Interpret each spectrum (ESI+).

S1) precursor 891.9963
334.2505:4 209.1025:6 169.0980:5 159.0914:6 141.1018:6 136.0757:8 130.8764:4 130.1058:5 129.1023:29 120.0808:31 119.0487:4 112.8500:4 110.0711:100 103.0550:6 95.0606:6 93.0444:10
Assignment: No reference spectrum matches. No formula scored well. The spectrum may be mixed. Eluted at 17.1 min. Collision energy 50.

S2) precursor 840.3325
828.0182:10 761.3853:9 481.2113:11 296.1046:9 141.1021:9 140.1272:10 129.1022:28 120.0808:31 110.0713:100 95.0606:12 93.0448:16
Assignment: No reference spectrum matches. No formula scored well. The spectrum may be mixed. Eluted at 17.1 min. Collision energy 50.

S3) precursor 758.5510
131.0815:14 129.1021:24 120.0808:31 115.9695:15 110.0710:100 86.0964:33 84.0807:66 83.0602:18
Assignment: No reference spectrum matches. No formula scored well. The spectrum may be mixed. Eluted at 17.1 min. Collision energy 50.

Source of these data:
Source: Homo sapiens (uninfected)
Mass spectrometer: Thermo Orbitrap Exploris 240
Treatment: vehicle (DMSO)
Time: 12 h
Health: uninfected
Material: red blood cells
Sample: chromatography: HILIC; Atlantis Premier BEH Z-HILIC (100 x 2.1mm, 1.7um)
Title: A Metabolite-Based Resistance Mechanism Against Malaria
